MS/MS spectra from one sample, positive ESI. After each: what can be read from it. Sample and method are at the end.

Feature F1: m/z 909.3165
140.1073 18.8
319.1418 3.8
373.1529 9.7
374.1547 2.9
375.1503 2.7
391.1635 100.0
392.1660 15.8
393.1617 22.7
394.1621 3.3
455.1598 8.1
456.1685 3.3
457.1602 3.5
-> Ion formula probably C44H47Cl2N12O6+. Another ion of the same compound would help confirm this. Retention 4.4 min.
Assigned peaks: 140.1073 = C8H14NO+

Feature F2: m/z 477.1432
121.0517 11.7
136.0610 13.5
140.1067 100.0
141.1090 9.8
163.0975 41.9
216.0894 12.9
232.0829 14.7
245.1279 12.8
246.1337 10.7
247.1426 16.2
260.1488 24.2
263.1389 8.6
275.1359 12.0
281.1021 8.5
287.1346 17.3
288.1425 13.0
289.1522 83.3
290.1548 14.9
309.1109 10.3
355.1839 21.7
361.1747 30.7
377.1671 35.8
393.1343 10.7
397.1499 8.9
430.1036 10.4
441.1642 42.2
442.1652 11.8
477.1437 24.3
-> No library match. No formula scored well. Neutral losses: HCl to 441.1642. Fragments with one fitting formula: 140.1067 C8H14NO+. Retention 4.4 min.

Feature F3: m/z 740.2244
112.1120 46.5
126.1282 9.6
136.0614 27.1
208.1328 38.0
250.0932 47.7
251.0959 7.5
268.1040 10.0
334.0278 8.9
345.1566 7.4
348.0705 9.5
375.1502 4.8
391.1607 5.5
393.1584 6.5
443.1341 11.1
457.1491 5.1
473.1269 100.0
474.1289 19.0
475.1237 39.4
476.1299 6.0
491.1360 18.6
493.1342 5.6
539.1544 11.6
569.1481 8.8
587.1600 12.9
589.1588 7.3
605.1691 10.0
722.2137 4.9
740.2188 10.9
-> Ion C27H44ClN7O11PS+, likely [M+H]+ of C27H43ClN7O11PS; structure open. Retention 4.4 min.
Assigned peaks: 112.1120 = C7H14N+; 126.1282 = C8H16N+; 136.0614 = C5H6N5+; 722.2137 = C27H42ClN7O10PS+ loss of H2O; 740.2188 = C27H44ClN7O11PS+ precursor
Ranked candidates for C27H43ClN7O11PS [M+H]+: CCC1CCNC(C(=O)NC(C(C)Cl)C2OC(SC)C(O)C(OP(=O)(O)OCC3OC(n4cnc5c(N)ncnc54)C(O)C3O)C2O)C1 (0.49); none of these (0.51)

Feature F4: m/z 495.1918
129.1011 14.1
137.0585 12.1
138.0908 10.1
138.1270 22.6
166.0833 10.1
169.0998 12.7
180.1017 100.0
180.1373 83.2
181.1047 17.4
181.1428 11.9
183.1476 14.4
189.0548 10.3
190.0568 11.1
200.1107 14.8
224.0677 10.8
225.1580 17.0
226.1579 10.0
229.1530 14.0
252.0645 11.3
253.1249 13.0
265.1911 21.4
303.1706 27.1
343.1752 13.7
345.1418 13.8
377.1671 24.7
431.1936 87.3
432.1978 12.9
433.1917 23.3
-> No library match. No formula scored well. Fragments with one fitting formula: 138.1270 C9H16N+. Retention 4.5 min.

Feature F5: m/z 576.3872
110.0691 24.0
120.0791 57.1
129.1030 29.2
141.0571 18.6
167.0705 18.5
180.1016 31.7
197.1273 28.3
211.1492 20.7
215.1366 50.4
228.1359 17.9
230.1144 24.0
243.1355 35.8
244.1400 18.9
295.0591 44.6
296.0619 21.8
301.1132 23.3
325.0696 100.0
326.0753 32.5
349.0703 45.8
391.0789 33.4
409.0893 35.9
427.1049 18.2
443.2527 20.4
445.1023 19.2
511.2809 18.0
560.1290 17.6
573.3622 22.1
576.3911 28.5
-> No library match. No formula scored well. Fragments with one fitting formula: 167.0705 C9H11O3+. Retention 4.5 min.

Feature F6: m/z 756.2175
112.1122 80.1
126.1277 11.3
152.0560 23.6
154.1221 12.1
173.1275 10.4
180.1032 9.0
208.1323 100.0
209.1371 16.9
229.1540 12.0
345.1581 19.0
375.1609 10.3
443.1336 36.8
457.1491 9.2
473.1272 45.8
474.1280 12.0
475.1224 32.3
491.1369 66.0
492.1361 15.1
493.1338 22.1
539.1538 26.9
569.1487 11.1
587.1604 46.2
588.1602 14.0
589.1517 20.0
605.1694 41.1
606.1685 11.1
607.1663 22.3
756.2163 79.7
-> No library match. No formula scored well. Fragments with one fitting formula: 126.1277 C8H16N+, 112.1122 C7H14N+. Retention 4.5 min.

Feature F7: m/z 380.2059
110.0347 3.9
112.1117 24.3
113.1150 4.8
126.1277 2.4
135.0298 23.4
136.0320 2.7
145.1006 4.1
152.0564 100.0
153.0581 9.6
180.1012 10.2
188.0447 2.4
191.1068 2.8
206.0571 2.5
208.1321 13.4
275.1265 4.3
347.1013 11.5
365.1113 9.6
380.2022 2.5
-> Composition C20H30NO6+; not identified further. This scan alone may not settle the call. Retention 4.5 min.

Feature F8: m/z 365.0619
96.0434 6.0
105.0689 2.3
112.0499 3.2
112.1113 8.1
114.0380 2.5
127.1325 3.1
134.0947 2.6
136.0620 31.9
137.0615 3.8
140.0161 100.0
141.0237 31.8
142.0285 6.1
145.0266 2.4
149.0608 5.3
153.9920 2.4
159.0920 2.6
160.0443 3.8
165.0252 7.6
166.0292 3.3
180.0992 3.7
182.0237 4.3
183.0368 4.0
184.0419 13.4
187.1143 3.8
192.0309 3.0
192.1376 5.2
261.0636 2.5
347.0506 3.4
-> Ion C16H17N2O4S2+, likely [M+H]+ of C16H16N2O4S2; structure open. Likely class: Benzene and substituted derivatives. Retention 4.5 min.
Assigned peaks: 96.0434 = C5H6NO+; 136.0620 = C7H8N2O+•; 140.0161 = C6H6NOS+; 141.0237 = C6H7NOS+•; 184.0419 = C8H10NO2S+ loss of C8H7NO2S
Ranked candidates for C16H16N2O4S2 [M+H]+: CC(=O)Nc1ccc(O)c(SSc2cc(NC(C)=O)ccc2O)c1 (0.30); CC(=O)Nc1ccc(SSc2ccc(NC(C)=O)c(O)c2)cc1O (in silico) (0.07); none of these (0.63)

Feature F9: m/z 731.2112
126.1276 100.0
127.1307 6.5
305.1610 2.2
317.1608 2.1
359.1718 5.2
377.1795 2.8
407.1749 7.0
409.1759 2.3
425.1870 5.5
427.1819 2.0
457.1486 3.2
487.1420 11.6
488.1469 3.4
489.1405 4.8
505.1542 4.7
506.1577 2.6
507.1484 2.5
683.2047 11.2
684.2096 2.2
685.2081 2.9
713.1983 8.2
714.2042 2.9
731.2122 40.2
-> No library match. No formula scored well. Neutral losses: CH4S to 683.2047. Fragments with one fitting formula: 126.1276 C8H16N+. Retention 4.5 min.

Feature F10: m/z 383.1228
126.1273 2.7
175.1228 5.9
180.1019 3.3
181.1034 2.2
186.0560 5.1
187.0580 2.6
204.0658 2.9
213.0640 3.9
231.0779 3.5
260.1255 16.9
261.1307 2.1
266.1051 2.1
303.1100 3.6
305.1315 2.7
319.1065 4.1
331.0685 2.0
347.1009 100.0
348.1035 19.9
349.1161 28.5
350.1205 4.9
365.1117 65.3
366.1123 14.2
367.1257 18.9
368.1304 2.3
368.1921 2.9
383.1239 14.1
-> Ion formula probably C20H19N2O6+. Retention 4.5 min.
Assigned peaks: 319.1065 = C19H15N2O3+ loss of CH2O2 + H2O; 347.1009 = C20H15N2O4+ loss of 2 H2O; 365.1117 = C20H17N2O5+ loss of H2O; 383.1239 = C20H19N2O6+ precursor

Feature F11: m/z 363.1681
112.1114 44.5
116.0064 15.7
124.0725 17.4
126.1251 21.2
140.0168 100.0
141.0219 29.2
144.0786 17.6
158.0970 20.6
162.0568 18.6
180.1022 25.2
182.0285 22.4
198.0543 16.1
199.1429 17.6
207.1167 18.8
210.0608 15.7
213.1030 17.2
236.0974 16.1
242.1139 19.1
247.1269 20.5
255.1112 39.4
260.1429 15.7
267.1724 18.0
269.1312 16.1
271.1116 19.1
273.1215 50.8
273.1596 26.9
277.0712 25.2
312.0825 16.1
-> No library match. No formula scored well. Fragments with one fitting formula: 158.0970 C11H12N+, 112.1114 C7H14N+. Retention 4.6 min.

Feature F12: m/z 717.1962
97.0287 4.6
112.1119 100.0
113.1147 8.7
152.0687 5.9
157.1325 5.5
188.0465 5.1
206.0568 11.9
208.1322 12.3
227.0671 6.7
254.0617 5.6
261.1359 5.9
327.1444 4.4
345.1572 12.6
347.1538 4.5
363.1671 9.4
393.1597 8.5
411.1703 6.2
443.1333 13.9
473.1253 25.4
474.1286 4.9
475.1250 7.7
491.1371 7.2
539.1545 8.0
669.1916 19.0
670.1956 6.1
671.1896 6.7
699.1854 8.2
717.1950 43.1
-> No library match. No formula scored well. Neutral losses: CH4S to 669.1916. Fragments with one fitting formula: 112.1119 C7H14N+. Retention 4.7 min.

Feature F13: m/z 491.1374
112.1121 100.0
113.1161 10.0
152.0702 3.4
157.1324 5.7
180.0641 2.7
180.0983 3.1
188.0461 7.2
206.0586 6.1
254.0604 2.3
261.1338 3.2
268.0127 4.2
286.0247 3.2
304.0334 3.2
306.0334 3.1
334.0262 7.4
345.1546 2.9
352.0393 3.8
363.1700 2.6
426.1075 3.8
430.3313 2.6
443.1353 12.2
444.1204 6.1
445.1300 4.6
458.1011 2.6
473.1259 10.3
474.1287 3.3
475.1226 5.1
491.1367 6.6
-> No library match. No formula scored well. Neutral losses: H2O to 473.1259, CH4S to 443.1353. Fragments with one fitting formula: 112.1121 C7H14N+. Retention 4.7 min.

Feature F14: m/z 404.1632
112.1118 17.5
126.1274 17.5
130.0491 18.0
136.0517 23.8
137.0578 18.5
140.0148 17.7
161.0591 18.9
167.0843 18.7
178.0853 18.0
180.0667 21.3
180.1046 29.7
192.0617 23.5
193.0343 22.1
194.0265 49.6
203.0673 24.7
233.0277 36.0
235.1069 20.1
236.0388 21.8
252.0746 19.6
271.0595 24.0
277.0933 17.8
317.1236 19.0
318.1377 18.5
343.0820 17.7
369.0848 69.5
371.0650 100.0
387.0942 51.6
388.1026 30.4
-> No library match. No formula scored well. Fragments with one fitting formula: 130.0491 C5H8NO3+, 126.1274 C8H16N+, 112.1118 C7H14N+. Retention 4.8 min.

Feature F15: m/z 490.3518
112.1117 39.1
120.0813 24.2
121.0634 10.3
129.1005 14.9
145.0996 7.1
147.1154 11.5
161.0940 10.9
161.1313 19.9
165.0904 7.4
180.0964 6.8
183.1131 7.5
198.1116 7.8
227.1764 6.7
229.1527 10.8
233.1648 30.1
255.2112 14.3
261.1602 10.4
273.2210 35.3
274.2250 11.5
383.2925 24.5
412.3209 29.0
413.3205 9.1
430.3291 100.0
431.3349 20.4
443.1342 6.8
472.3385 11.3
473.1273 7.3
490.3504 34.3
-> Ion formula probably C29H48NO5+. Likely class: Steroids and steroid derivatives. Retention 4.8 min.
Assigned peaks: 112.1117 = C7H14N+; 120.0813 = C8H10N+; 161.1313 = C12H17+; 165.0904 = C10H13O2+; 198.1116 = C10H16NO3+; 255.2112 = C19H27+; 273.2210 = C19H29O+; 383.2925 = C26H39O2+ loss of C3H9NO3; 412.3209 = C27H42NO2+ loss of C2H6O3; 430.3291 = C27H44NO3+ loss of C2H4O2; 472.3385 = C29H46NO4+ loss of H2O; 490.3504 = C29H48NO5+ precursor
Ranked candidates for C29H47NO5 [M+H]+: CC(=O)OC1CC2C3CCC4C(=O)C(O)CCC4(C)C3CCC2(C)C1C(C)C1NCC(C)CC1O (0.08); CC(=O)OC1CC(CO)CNC12OC1CC3C4CCC5CC(O)CCC5(C)C4CCC3(C)C1C2C (in silico) (0.04); none of these (0.88)

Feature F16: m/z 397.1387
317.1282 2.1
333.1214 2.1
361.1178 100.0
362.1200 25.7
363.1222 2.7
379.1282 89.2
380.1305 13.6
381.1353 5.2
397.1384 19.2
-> Ion C21H21N2O6+, likely [M+H]+ of C21H20N2O6; structure open. Retention 4.8 min.
Assigned peaks: 361.1178 = C21H17N2O4+ loss of 2 H2O; 379.1282 = C21H19N2O5+ loss of H2O; 397.1384 = C21H21N2O6+ precursor

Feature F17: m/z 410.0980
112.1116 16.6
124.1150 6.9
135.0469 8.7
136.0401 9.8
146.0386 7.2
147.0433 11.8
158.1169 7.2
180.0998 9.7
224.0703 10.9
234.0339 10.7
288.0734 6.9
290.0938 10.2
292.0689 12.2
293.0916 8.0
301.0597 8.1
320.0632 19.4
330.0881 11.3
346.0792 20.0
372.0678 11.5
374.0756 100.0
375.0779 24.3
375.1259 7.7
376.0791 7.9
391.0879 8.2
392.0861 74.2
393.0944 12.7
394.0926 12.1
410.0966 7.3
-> Ion formula probably C20H16N3O7+. Retention 4.8 min.
Assigned peaks: 147.0433 = C9H7O2+; 224.0703 = C14H10NO2+ loss of C6H6N2O5; 290.0938 = C19H14O3+•; 292.0689 = C13H12N2O6+•; 293.0916 = C17H13N2O3+ loss of C3H3NO4; 320.0632 = C14H12N2O7+•; 330.0881 = C19H12N3O3+ loss of CH4O4; 346.0792 = C16H14N2O7+•; 374.0756 = C20H12N3O5+ loss of 2 H2O; 392.0861 = C20H14N3O6+ loss of H2O; 393.0944 = C20H15N3O6+•; 410.0966 = C20H16N3O7+ precursor

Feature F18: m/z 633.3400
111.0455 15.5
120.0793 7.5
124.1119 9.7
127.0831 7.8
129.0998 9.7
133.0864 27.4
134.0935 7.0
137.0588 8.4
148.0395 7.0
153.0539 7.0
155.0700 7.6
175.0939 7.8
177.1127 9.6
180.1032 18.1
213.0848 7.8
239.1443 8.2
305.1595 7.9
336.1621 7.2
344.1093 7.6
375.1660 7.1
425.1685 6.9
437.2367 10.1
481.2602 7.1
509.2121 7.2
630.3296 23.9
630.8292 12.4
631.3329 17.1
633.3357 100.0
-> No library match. No formula scored well. Fragments with one fitting formula: 155.0700 C8H11O3+, 133.0864 C6H13O3+, 124.1119 C8H14N+. Retention 4.9 min.

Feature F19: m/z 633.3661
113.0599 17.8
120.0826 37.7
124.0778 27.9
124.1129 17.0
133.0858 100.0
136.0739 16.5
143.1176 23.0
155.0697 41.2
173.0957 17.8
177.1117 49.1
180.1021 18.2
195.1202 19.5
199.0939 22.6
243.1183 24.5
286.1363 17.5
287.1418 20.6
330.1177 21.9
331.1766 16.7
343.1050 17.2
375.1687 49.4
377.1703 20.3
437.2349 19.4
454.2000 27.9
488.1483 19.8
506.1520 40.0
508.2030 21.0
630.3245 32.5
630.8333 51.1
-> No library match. No formula scored well. Fragments with one fitting formula: 133.0858 C6H13O3+, 113.0599 C6H9O2+. Retention 4.9 min.

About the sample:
The study covers: Homo sapiens, Rattus norvegicus
Acquired on: maXis
Preparation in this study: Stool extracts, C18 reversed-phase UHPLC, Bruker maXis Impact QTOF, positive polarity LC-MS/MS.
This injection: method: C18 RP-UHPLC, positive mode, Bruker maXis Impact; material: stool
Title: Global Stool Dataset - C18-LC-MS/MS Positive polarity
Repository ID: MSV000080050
